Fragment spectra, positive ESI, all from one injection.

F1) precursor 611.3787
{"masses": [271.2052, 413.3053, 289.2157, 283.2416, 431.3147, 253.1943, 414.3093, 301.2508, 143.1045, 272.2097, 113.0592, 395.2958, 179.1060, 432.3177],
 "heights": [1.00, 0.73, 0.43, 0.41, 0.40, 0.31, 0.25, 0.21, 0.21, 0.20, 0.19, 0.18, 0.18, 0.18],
 "ion": ["C19H27O+", "", "C19H29O2+", "C21H31+", "C27H43O4+", "C19H25+", "", "C21H33O+", "", "", "C6H9O2+", "C20H43O7+", "C11H15O2+", ""]}
What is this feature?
Ion C33H55O10+, likely [M+H]+ of C33H54O10; structure open. It comes off at 226 s.

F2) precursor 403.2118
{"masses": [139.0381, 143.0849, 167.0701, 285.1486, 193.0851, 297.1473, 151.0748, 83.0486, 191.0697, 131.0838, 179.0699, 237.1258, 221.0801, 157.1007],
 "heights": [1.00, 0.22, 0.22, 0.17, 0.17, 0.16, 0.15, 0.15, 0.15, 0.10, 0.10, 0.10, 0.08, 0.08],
 "ion": ["C7H7O3+", "C11H11+", "C9H11O3+", "", "C11H13O3+", "C19H21O3+", "C9H11O2+", "C5H7O+", "C11H11O3+", "C10H11+", "C10H11O3+", "C17H17O+", "C12H13O4+", "C12H13+"]}
Annotation?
[M+H]+ of C23H30O6; probably Citreoviridin, COc1cc(=O)oc(C=CC=CC=CC(C)=CC2(C)OC(C)C(C)(O)C2O)c1C or a near isomer. It comes off at 253 s.
Structure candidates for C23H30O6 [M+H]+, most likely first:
Citreoviridin, COc1cc(=O)oc(C=CC=CC=CC(C)=CC2(C)OC(C)C(C)(O)C2O)c1C 0.48
Citreoviridin 1b, COc1cc(C=CC=CC=CC(C)=CC2(C)OC(C)C(C)(O)C2O)oc(=O)c1C 0.24
none of these 0.28

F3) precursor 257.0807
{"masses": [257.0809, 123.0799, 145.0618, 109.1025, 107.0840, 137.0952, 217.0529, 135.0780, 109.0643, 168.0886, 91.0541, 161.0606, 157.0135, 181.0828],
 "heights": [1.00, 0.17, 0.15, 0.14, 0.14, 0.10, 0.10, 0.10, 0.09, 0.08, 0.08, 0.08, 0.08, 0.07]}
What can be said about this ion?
Tentative composition C15H13O4+. This ion alone may not settle the call. It comes off at 210 s.

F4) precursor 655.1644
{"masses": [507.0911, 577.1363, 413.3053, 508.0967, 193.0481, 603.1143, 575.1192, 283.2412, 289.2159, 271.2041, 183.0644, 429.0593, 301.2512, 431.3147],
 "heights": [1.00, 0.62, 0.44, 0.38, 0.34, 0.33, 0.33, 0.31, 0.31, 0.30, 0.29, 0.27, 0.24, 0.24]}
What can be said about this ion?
Composition C32H31O15+; not identified further. This scan alone may not settle the call. It comes off at 245 s.

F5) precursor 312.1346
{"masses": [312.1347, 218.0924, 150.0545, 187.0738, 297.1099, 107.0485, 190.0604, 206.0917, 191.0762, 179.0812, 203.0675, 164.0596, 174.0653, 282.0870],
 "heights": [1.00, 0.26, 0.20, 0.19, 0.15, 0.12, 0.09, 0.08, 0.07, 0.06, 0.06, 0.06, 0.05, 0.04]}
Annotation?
Tentative formulas, best first: C17H18N3O3+ (70% of fragment height). The first would be C17H17N3O3 as [M+H]+. If C17H18N3O3+: main product ions: 282.0870 C15H12N3O3+, 206.0917 C10H12N3O2+, 190.0604 C9H8N3O2+, 187.0738 C12H11O2+, 179.0812 C9H11N2O2+, 174.0653 C9H8N3O+, 150.0545 C8H8NO2+, 107.0485 C7H7O+. It comes off at 209 s.

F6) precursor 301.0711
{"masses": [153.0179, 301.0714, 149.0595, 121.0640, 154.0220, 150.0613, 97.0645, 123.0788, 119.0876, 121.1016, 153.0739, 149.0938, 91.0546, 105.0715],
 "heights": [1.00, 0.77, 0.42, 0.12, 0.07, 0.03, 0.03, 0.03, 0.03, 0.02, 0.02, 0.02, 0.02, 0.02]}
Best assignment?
No confident match or formula. It comes off at 212 s.

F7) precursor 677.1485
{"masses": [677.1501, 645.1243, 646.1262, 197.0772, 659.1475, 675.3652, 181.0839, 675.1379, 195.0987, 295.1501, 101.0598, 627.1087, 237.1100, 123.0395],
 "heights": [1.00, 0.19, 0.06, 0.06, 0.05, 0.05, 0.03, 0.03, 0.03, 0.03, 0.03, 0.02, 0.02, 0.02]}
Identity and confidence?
Small ions: 101.0598 C5H9O2+. It comes off at 244 s.

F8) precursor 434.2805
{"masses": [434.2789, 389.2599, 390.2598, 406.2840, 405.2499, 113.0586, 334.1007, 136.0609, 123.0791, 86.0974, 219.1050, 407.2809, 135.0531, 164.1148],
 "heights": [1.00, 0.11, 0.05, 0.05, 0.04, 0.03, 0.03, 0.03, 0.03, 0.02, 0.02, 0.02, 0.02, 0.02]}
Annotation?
Losses from the precursor: CO to 406.2840. It comes off at 223 s.

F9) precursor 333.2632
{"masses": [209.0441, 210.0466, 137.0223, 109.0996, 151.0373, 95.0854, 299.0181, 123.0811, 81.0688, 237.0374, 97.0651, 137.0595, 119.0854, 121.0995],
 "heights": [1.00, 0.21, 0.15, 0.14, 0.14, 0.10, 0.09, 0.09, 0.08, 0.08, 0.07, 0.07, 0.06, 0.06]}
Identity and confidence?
Small ions: 119.0854 C9H11+, 95.0854 C7H11+, 81.0688 C6H9+. It comes off at 227 s.

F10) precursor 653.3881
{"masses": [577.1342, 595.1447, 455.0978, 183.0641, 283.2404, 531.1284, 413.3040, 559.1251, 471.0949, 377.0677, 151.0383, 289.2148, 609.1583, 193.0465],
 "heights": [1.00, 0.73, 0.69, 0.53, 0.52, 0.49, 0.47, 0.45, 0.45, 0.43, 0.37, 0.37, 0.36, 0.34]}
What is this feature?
Tentative composition C35H57O11+. Much of the strong signal is not assigned to this ion. It comes off at 238 s.

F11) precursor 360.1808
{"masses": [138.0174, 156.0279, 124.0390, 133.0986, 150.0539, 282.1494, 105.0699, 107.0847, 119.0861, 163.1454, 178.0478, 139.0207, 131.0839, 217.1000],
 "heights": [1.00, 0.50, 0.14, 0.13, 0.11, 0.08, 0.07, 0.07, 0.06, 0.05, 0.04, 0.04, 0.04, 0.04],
 "ion": ["C6H4NO3+", "C6H6NO4+", "C6H6NO2+", "", "C8H8NO2+", "", "C8H9+", "C8H11+", "", "", "", "", "C10H11+", "C17H13+"]}
What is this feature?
Tentative composition C20H26NO5+. It comes off at 236 s.

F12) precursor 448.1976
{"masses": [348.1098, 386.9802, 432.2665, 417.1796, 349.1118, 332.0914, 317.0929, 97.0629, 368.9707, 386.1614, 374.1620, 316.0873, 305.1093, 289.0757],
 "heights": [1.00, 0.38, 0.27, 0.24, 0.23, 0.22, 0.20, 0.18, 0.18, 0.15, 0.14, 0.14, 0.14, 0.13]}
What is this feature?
Unassigned. It comes off at 216 s.

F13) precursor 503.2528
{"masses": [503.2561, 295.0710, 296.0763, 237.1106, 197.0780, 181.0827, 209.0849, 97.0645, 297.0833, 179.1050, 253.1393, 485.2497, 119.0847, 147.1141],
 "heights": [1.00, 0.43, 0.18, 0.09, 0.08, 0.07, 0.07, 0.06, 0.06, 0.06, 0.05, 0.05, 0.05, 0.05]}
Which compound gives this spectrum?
Small ions: 119.0847 C9H11+, 97.0645 C6H9O+. It comes off at 238 s.

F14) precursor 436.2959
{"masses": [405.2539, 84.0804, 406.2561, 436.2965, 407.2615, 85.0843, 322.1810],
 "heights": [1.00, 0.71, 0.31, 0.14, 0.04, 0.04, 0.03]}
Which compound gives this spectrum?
Ion C27H38N3O2+, likely [M+H]+ of C27H37N3O2; structure open. It comes off at 215 s.

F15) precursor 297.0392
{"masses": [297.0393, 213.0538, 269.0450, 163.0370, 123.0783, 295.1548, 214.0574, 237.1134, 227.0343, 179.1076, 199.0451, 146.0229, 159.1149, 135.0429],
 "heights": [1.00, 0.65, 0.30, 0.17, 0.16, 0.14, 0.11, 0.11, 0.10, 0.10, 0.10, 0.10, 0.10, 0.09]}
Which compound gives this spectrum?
Tentative composition C16H9O6+. It comes off at 217 s.

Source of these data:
Organism: Penicillium philippinense
Acquired on: impact HD
Preparation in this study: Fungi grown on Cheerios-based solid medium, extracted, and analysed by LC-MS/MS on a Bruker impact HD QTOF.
Study design: Diverse fungal isolates were grown on a Cheerios-based medium and their extracts profiled by LC-MS/MS for GNPS molecular networking. Runs include fungal samples, medium controls, blanks and pooled QC.
Sample: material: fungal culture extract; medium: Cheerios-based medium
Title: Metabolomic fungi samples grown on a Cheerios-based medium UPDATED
